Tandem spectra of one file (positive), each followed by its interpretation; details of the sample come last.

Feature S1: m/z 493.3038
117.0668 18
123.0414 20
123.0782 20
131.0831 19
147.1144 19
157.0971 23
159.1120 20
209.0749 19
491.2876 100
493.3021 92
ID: Unknown. Retention time: 5.9 min.

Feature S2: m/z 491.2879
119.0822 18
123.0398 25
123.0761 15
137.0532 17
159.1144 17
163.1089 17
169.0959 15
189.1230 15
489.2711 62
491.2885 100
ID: Unknown. Retention time: 5.9 min.

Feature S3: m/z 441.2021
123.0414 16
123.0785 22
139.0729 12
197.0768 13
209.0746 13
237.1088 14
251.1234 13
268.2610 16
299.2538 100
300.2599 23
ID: Not annotated. Retention time: 6.6 min.

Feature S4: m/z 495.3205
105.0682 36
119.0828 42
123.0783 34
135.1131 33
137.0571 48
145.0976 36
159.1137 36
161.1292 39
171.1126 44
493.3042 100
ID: Fragments with one fitting formula: 145.0976 C6H13N2O2+, 135.1131 C5H15N2O2+. Retention time: 6.0 min.

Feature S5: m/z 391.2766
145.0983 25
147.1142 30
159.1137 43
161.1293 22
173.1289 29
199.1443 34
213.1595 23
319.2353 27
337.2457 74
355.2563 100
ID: Mass differences fit 2 H2O to 355.2563, 3 H2O to 337.2457. Retention time: 6.1 min.

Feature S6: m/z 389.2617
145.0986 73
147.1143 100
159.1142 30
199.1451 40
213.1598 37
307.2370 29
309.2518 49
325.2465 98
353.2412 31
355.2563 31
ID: Mass differences fit 2 H2O to 353.2412, CH2O2 + H2O to 325.2465. Retention time: 6.2 min.

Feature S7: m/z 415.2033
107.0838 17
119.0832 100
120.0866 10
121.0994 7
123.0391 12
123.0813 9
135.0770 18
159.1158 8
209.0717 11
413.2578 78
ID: Unknown. Retention time: 6.3 min.

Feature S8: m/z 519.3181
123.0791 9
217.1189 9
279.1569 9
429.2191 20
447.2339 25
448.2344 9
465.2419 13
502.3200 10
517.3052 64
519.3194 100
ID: No confident match or formula. Retention time: 6.1 min.

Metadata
Sample origin: Homo sapiens
Instrument: maXis
Preparation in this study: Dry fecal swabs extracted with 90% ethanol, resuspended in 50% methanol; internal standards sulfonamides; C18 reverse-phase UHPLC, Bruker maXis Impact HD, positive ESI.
Material: feces (swab extract)
Method: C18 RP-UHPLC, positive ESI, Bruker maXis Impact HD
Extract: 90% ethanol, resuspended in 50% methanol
Title: feeding study
